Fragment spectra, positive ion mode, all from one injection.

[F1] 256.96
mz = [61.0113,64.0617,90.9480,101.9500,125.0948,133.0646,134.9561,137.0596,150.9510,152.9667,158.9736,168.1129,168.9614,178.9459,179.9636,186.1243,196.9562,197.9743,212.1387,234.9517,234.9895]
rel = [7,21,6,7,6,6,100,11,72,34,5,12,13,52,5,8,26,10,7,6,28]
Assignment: Reads as inorganic or metal-containing ion. RT 87 s.

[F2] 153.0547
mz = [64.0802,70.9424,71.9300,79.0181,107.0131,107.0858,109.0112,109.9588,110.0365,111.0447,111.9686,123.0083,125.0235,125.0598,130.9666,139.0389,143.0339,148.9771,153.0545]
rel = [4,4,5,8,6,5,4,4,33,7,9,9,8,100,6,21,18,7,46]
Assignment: Fragments with one fitting formula: 139.0389 C7H7O3+, 125.0598 C7H9O2+, 125.0235 C6H5O3+, 111.0447 C6H7O2+, 79.0181 C5H3O+. RT 88 s.

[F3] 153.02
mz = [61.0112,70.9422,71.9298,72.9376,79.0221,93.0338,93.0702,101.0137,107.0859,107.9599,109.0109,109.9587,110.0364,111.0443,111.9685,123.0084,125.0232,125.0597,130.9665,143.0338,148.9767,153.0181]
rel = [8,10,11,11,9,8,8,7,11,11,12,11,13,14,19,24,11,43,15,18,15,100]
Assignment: Fragments with one fitting formula: 125.0232 C6H5O3+, 93.0338 C6H5O+. RT 89 s.

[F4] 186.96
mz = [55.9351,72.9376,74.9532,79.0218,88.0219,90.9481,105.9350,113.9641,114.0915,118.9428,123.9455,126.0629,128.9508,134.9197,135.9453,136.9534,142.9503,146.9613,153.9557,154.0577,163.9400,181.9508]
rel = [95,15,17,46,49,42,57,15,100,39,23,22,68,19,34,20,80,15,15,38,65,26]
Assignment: Reads as inorganic or metal-containing ion. RT 89 s.

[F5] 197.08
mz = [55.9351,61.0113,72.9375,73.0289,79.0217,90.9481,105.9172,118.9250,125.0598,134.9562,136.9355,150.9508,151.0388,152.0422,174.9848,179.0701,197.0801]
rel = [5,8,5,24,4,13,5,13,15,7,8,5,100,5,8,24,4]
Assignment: Fragments with one fitting formula: 151.0388 C8H7O3+, 125.0598 C7H9O2+, 73.0289 C3H5O2+. RT 91 s.

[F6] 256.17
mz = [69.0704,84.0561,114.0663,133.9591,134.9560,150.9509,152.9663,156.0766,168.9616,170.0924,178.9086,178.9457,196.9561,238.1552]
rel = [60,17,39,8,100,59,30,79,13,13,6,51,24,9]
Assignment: Fragments with one fitting formula: 69.0704 C5H9+. RT 91 s.

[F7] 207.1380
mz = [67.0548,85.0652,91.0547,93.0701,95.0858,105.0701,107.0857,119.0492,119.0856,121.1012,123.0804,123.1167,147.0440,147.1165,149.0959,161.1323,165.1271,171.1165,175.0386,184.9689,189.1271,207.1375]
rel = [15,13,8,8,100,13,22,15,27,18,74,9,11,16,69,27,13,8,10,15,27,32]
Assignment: Fragments with one fitting formula: 161.1323 C12H17+, 147.1165 C11H15+, 123.1167 C9H15+, 123.0804 C8H11O+, 119.0856 C9H11+, 107.0857 C8H11+, 105.0701 C8H9+, 95.0858 C7H11+, 93.0701 C7H9+, 91.0547 C7H7+, 85.0652 C5H9O+, 67.0548 C5H7+. RT 93 s.

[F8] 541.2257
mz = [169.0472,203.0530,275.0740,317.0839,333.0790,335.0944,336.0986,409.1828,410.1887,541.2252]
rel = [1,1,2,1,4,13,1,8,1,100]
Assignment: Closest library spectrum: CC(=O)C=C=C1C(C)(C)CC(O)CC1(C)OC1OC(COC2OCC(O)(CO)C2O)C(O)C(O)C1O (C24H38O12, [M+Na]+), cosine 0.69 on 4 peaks; too weak to name it. RT 93 s.

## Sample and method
Species: Euphorbiaceae
MS platform: Q-Exactive Plus
Preparation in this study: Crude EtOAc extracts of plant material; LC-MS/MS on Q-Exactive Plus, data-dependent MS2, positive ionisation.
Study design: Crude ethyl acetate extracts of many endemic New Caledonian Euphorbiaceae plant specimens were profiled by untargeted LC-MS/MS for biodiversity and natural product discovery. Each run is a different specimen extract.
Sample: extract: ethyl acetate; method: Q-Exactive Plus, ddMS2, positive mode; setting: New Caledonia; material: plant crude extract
Project: New Caledonian Euphorbiaceae part2
